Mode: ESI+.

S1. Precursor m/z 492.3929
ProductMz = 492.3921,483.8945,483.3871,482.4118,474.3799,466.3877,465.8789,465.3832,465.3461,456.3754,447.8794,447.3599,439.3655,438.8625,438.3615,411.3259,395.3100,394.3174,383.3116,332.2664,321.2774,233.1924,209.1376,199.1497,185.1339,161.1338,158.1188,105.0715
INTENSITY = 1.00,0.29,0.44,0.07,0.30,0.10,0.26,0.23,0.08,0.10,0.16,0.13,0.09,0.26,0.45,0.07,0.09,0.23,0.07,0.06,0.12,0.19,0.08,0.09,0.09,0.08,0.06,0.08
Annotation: Mass differences fit HCN to 465.3832, 3 H2O to 438.3615. Observed at 6.3 min.

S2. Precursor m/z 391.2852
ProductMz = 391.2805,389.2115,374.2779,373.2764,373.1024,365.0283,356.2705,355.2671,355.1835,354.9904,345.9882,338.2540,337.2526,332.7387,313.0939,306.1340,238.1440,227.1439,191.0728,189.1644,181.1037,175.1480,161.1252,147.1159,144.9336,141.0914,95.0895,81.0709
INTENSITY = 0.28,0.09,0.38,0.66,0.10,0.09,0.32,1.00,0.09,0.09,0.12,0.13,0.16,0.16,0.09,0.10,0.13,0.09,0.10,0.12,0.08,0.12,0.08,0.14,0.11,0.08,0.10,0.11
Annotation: Ion C24H39O4+, likely [M+H]+ of C24H38O4; structure open. Observed at 6.5 min.

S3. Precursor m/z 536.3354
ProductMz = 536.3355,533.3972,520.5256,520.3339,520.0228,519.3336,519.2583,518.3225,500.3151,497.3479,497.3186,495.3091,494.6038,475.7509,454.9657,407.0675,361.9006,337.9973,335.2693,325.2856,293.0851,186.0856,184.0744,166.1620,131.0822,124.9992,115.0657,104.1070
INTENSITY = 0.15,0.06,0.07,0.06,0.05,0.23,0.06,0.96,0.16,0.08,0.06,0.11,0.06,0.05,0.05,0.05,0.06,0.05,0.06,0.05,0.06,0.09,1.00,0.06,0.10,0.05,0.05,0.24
label = C26H51NO8P+ precursor,-,-,-,-,-,-,-,C26H47NO6P+,-,-,C24H48O8P+,-,-,-,-,-,-,-,-,-,-,C5H15NO4P+,-,-,-,-,C5H14NO+
Annotation: Probably PC 18:1, C26H50NO8P, as [M+H]+. A better scan would help confirm this. Estimated probability 0.71. Observed at 6.6 min.

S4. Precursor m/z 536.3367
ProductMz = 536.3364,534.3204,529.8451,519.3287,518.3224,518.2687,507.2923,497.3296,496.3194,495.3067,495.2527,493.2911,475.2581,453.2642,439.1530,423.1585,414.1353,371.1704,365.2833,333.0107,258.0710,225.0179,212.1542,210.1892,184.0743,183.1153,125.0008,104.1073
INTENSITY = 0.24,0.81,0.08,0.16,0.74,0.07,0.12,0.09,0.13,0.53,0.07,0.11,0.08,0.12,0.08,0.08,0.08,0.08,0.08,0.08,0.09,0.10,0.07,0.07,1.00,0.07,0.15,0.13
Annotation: Ion formula C26H51NO8P+; adduct and structure open. A better scan would help confirm this. Observed at 6.7 min.

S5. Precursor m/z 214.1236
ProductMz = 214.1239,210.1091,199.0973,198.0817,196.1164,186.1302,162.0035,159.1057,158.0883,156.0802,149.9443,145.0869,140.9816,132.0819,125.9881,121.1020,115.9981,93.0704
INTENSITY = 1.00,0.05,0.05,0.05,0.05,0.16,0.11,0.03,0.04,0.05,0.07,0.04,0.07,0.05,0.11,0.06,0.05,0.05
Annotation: Mass differences fit CO to 186.1302. By mass alone: 132.0819 C9H10N+, 121.1020 C9H13+, 93.0704 C7H9+. Observed at 6.8 min.

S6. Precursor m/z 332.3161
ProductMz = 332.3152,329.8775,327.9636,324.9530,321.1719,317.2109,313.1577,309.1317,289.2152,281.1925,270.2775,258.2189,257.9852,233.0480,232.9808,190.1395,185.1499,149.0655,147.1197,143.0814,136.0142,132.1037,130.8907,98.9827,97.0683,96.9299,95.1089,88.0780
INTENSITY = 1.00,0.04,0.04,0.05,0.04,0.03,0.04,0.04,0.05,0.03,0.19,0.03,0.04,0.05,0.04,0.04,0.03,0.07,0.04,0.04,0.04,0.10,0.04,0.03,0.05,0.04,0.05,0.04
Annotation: Best ion formula, uncertain: C19H42NO3+. A better scan would help confirm this. Observed at 6.8 min.

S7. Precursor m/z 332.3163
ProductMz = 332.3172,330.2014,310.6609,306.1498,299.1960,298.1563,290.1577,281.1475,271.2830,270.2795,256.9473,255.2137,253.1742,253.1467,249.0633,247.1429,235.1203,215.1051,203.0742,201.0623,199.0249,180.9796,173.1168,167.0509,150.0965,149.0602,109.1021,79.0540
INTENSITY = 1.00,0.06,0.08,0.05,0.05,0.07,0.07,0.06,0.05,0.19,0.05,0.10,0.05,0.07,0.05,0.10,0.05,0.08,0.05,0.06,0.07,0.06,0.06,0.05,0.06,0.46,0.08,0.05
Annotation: Best ion formula, uncertain: C19H42NO3+. Observed at 6.8 min.

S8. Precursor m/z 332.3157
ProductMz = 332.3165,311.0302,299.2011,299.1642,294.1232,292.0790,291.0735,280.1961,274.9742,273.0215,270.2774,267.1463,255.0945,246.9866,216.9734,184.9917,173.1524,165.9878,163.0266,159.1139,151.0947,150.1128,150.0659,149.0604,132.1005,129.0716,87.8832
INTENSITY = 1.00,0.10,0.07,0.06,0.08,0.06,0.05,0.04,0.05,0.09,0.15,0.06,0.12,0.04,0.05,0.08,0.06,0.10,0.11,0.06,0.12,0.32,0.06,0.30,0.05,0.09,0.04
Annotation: Best ion formula, uncertain: C19H42NO3+. A better scan would help confirm this. Observed at 6.9 min.

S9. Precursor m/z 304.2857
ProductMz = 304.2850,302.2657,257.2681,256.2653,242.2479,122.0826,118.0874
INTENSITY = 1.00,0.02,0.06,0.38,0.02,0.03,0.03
label = C17H38NO3+ precursor,-,-,C16H34NO+,C15H32NO+,-,C5H12NO2+
Annotation: Best ion formula, uncertain: C17H38NO3+. A better scan would help confirm this. Estimated probability 0.77. Observed at 7.0 min.

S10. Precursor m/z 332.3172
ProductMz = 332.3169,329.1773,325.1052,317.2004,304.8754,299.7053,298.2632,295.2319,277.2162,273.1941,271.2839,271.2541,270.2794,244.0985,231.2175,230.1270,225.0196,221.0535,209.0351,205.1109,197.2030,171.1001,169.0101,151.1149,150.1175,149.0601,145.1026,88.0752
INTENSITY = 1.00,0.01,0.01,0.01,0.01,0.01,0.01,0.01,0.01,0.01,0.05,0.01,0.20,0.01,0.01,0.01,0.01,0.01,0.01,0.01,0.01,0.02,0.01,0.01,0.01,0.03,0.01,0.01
label = C19H42NO3+ precursor,-,-,-,-,-,-,-,-,-,-,-,C17H36NO+,-,-,-,-,-,-,-,-,-,-,-,-,-,-,C4H10NO+
Annotation: Best ion formula, uncertain: C19H42NO3+. A better scan would help confirm this. Estimated probability 0.79. Observed at 7.0 min.

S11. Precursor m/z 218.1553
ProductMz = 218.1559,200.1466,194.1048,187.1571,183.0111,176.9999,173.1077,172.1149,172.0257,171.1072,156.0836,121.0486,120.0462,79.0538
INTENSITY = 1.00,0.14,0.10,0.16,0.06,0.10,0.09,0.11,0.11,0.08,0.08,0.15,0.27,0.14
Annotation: Best ion formula, uncertain: C14H20NO+. A better scan would help confirm this. Observed at 7.1 min.

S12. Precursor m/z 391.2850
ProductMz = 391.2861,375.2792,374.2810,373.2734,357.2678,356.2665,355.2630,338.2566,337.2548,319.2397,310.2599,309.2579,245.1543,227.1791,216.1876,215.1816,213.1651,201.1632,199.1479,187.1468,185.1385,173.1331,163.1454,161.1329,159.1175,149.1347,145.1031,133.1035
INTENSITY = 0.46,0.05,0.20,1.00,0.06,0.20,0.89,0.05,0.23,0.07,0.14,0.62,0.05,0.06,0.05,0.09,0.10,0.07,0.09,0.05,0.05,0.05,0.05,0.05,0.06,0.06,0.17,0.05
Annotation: Ion formula C24H39O4+; adduct and structure open. Observed at 7.1 min.

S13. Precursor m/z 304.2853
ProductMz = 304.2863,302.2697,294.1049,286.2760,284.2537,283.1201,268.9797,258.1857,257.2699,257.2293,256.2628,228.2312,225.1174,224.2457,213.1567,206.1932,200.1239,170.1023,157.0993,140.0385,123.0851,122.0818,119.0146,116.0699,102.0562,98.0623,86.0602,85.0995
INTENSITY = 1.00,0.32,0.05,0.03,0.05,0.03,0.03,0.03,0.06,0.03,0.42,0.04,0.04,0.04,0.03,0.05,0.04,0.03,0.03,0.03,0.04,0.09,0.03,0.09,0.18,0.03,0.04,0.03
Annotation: Best ion formula, uncertain: C17H38NO3+. Observed at 7.1 min.

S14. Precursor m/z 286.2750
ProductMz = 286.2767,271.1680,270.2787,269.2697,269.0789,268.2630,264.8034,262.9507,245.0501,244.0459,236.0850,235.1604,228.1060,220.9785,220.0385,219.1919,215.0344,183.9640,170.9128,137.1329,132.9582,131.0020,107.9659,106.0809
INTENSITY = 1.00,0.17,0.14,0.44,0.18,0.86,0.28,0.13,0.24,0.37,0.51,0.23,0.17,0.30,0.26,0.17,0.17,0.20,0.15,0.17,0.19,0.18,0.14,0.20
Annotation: Best ion formula, uncertain: C17H36NO2+. Some main peaks are unassigned, so the spectrum may be mixed. Observed at 7.2 min.

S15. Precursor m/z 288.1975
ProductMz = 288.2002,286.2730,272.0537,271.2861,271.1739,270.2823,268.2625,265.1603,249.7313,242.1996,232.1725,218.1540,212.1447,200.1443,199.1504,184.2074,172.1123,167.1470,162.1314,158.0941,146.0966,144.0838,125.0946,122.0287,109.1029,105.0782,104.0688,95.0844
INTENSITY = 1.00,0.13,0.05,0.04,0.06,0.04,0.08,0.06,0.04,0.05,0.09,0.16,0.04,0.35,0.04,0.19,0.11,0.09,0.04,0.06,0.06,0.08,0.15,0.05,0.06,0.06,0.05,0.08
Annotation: By mass alone: 172.1123 C12H14N+, 146.0966 C10H12N+. Observed at 7.3 min.

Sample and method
Organism: Mus musculus
Instrument: Bruker impact HD (Q-TOF)
Preparation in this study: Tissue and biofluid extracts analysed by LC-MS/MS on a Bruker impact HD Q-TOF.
This injection: material: colon; treatment: saline (vehicle control); time: embryonic day 17.5
Study: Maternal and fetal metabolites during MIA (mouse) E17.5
